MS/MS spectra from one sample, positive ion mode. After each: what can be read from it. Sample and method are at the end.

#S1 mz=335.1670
	'163.0276': 2
	'177.0433': 2
	'207.0538': 3
	'233.0695': 7
	'251.0798': 4
	'303.1406': 100 = C12H24NaO7+ loss of CH4O
	'304.1439': 7
	'317.1201': 2
	'335.1668': 44 = C13H28NaO8+ (precursor)
ID: Ion formula probably C13H28NaO8+. This ion alone may not settle the call. tR 95 s.

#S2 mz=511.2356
	'349.1833': 36 = C14H30NaO8+
	'350.1864': 3
	'511.2358': 100 = C20H40NaO13+ (precursor)
ID: Likely formula C20H40O13 ([M+Na]+, ion C20H40NaO13+). This ion alone may not settle the call. tR 96 s.

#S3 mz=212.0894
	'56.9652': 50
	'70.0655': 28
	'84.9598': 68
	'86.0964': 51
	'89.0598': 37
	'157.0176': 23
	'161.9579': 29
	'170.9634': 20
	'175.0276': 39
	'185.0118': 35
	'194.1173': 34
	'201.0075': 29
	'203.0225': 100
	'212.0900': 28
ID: Ion formula C8H15NNaO4+; adduct and structure open. This ion alone may not settle the call. Much of the strong signal is not assigned to this ion. tR 79 s.

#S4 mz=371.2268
	'71.0857': 5 = C5H11+
	'87.0441': 11 = C4H7O2+
	'87.0553': 7
	'88.0757': 20
	'88.1121': 36
	'89.0597': 100 = C4H9O2+ (piece *CCOCCO)
	'103.0388': 42 = C4H7O3+
	'114.0915': 7
	'116.0706': 7
	'133.0858': 58
	'147.0652': 13 = C6H11O4+
	'177.1121': 12 = C8H17O4+ (piece *CCOCCOCCOCCO)
	'283.1747': 10 = C12H27O7+ (piece *OCCOCCOCCOCCOCCOCCO)
	'325.1145': 26
ID: [M+H]+ of C16H34O9, probably Octaethylene glycol, OCCOCCOCCOCCOCCOCCOCCOCCO. tR 85 s.
Candidates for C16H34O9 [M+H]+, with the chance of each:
Octaethylene glycol, OCCOCCOCCOCCOCCOCCOCCOCCO: 0.81
other: 0.19

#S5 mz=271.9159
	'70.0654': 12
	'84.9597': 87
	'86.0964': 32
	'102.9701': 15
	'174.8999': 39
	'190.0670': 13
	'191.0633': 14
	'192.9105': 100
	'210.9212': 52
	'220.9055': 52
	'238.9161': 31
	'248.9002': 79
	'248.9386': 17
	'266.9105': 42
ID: Reads as inorganic or metal-containing ion. tR 82 s.

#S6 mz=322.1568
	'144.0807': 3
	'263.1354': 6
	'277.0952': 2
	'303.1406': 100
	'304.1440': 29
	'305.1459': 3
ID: Candidate ion formulas, none certain: C16H24N3O2S+ 0.25. tR 91 s.

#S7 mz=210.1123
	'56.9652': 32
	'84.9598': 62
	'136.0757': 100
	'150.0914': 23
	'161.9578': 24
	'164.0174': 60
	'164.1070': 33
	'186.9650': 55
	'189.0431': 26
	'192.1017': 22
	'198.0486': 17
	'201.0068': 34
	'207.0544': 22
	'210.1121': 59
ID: Likely formula C11H15NO3 ([M+H]+, ion C11H16NO3+). Much of the strong signal is not assigned to this ion. tR 95 s.

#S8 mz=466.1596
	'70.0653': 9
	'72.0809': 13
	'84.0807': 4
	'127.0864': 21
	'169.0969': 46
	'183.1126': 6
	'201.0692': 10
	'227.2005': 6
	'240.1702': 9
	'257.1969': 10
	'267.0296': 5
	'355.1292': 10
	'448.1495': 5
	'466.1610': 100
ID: Mass differences fit H2O to 448.1495. Fragments with one fitting formula: 169.0969 C8H13N2O2+, 127.0864 C6H11N2O+, 84.0807 C5H10N+, 72.0809 C4H10N+, 70.0653 C4H8N+. Possible markers: 70.0653 (proline immonium). Candidate ion formulas, none certain: C16H28N5O9S+ 0.13. tR 88 s.

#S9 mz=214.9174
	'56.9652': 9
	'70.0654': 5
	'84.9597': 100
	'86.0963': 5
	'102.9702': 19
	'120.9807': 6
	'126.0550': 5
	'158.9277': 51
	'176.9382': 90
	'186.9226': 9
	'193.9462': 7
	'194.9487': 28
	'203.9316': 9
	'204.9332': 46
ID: Reads as inorganic or metal-containing ion. tR 89 s.

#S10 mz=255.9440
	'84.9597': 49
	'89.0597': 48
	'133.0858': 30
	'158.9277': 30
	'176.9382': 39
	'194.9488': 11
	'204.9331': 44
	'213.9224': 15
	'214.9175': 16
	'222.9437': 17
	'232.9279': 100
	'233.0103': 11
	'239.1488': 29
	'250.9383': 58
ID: Reads as inorganic or metal-containing ion. tR 94 s.

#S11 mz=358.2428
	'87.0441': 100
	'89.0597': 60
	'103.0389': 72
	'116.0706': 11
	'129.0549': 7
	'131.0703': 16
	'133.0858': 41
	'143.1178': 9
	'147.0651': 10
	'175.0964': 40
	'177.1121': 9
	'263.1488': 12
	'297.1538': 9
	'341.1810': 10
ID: Fragments with one fitting formula: 147.0651 C6H11O4+, 143.1178 C7H15N2O+, 131.0703 C6H11O3+, 129.0549 C6H9O3+, 116.0706 C5H10NO2+, 103.0389 C4H7O3+, 89.0597 C4H9O2+, 87.0441 C4H7O2+. Possible markers: 89.0597 (polyethylene glycol unit). tR 94 s.

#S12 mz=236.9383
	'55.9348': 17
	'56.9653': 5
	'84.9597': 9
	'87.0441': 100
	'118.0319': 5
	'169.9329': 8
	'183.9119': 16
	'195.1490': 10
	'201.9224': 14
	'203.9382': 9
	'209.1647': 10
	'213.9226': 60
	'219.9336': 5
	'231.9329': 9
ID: Reads as inorganic or metal-containing ion. tR 95 s.

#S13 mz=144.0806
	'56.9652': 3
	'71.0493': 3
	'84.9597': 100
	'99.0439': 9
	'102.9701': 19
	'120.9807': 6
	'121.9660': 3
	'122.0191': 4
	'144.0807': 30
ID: Ion formula probably C10H10N+. Much of the strong signal is not assigned to this ion. tR 92 s.

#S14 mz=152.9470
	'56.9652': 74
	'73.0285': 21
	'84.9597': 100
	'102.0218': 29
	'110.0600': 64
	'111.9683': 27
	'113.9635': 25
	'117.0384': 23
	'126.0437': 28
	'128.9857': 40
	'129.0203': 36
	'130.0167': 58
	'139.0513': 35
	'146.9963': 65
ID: No confident match or formula. tR 93 s.

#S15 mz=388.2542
	'70.0655': 6
	'86.0965': 5
	'87.0440': 51 = C4H7O2+
	'89.0597': 100 = C4H9O2+ (piece *CCOCCO)
	'103.0389': 6 = C4H7O3+
	'131.0701': 16 = C6H11O3+
	'133.0858': 60
	'177.1122': 16 = C8H17O4+ (piece *CCOCCOCCOCCO)
	'219.1222': 9
	'288.8856': 5
	'306.8950': 4
	'364.9110': 5
	'370.8832': 7
	'371.2267': 16 = C16H35O9+ loss of NH3
ID: [M+NH4]+ of C16H34O9, probably Octaethylene glycol, OCCOCCOCCOCCOCCOCCOCCOCCO. Likely class: Organooxygen compounds. tR 95 s.
Candidates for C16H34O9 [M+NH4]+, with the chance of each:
Octaethylene glycol, OCCOCCOCCOCCOCCOCCOCCOCCO: 0.86
other: 0.14

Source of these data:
Sample origin: Homo sapiens
Instrument: Q Exactive
Study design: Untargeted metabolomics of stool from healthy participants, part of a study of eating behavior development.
Material: stool
Method: C18 RP-UHPLC, Q Exactive, positive mode
Extract: ethanol-water (9:1)
Clinical group: healthy
Title: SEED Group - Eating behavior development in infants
Tags: Metabolomics
Accession: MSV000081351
